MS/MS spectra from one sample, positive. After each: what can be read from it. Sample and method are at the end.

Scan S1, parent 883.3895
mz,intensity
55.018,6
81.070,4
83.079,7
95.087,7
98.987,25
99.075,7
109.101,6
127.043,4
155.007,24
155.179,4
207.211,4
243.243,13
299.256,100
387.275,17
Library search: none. No confident formula. Low-mass fragments fit 95.087 C7H11+, 55.018 C3H3O+. Observed at 24.5 min.

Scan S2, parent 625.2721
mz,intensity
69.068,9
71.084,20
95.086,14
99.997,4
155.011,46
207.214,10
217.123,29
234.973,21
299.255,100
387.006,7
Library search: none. Tentative formulas, best first: C27H45O16+ (89% of fragment height). Low-mass fragments fit 71.084 C5H11+, 69.068 C5H9+. Observed at 24.6 min.

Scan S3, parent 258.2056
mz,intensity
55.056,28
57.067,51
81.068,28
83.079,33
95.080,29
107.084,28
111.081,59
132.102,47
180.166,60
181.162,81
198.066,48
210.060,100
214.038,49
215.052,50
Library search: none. No confident formula. Low-mass fragments fit 55.056 C4H7+. Observed at 24.7 min.

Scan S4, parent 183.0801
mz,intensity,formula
59.029,8,
95.086,18,
97.941,4,
97.977,18,
98.013,2,
105.033,100,C7H5O+ (loss of C6H6)
142.112,14,
183.077,18,
[M+H]+ of C13H10O; best candidate, uncertain: Benzophenone, O=C(c1ccccc1)c1ccccc1. (p = 0.56). Observed at 24.8 min.
Structure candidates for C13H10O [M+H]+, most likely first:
Benzophenone, O=C(c1ccccc1)c1ccccc1 0.56
something else 0.44

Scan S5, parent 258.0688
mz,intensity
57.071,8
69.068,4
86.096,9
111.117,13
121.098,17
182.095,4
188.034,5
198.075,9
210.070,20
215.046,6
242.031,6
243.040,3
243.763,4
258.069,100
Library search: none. No confident formula. Low-mass fragments fit 57.071 C4H9+. Observed at 24.8 min.

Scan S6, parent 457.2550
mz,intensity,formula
57.072,51,
69.068,26,C5H9+
71.086,43,C5H11+
83.085,17,C6H11+
85.100,7,C6H13+
95.085,11,C7H11+
97.100,8,C7H13+
98.985,7,H4O4P+
109.102,26,C8H13+
123.118,18,C9H15+
215.137,17,
229.211,11,
245.158,6,
285.241,100,C17H33O3+
A weak lead: LPG 14:0, C20H41O9P, [M+H]+. (p = 0.64). Observed at 25.0 min.

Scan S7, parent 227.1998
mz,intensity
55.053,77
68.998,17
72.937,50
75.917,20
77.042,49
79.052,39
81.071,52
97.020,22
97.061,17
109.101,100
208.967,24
Best ion formula, uncertain: C14H27O2+. Observed at 25.2 min.

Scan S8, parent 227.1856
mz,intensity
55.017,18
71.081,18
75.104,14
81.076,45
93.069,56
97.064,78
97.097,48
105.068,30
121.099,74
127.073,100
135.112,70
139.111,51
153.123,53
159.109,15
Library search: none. No confident formula. Observed at 25.3 min.

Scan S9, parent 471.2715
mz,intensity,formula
57.034,9,C3H5O+
57.071,46,C4H9+
69.070,16,C5H9+
71.049,10,C4H7O+
71.086,32,C5H11+
83.083,18,
85.100,21,C6H13+
95.082,9,
97.100,15,C7H13+
123.081,13,C8H11O+
137.132,17,C10H17+
173.018,8,
243.223,11,
299.255,100,C18H35O3+
Likely the lipid LPG 15:0 (C21H43O9P, [M+H]+). (p = 0.78). Observed at 25.4 min.

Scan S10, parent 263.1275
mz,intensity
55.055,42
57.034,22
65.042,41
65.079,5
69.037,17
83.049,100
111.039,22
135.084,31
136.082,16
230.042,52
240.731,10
Best ion formula, uncertain: C15H19O4+. Observed at 25.6 min.

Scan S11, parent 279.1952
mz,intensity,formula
69.072,46,
97.062,19,
99.077,16,
109.066,100,C7H9O+
131.092,11,
135.074,15,
135.115,40,C10H15+
145.101,34,C11H13+
149.100,30,
163.108,59,
165.130,20,
177.095,18,
205.123,31,C13H17O2+ (loss of C4H10O)
223.133,39,C13H19O3+ (loss of C4H8)
Best ion formula, uncertain: C17H27O3+. (p = 0.68). Observed at 25.6 min.

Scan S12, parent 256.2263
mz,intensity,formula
57.032,14,C3H5O+
67.052,74,
69.070,5,C5H9+
83.087,100,
95.084,99,C7H11+
109.099,27,C8H13+
110.954,19,
110.995,9,
121.099,74,C9H13+
125.095,17,C8H13O+
137.125,11,
151.140,7,
203.174,9,
Best ion formula, uncertain: C15H30NO2+. (p = 0.55). Observed at 25.7 min.

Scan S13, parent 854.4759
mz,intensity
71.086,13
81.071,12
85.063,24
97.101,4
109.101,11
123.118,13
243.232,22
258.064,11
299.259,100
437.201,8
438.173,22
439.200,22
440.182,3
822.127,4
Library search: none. No confident formula. Low-mass fragments fit 123.118 C9H15+, 81.071 C6H9+, 71.086 C5H11+. Observed at 25.7 min.

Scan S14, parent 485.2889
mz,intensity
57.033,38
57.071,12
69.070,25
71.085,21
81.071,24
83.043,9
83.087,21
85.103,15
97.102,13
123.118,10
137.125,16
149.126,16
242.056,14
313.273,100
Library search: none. No confident formula. Low-mass fragments fit 123.118 C9H15+, 97.102 C7H13+, 83.087 C6H11+, 81.071 C6H9+, 71.085 C5H11+, 69.070 C5H9+, 57.071 C4H9+, 57.033 C3H5O+. Observed at 25.8 min.

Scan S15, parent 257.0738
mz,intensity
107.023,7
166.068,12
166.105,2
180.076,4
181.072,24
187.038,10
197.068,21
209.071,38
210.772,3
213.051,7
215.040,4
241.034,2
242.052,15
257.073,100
Ion C14H13N2OS+, likely [M+H]+ of C14H12N2OS; structure open. Observed at 25.9 min.

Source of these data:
Source: Streptomyces sp.
Mass spectrometer: 6530A Q-TOF LC/MS
This injection: latitude and longitude as deposited: 26.59 N, 102.03 W
Study: Mexican Actinobacterial Isolates
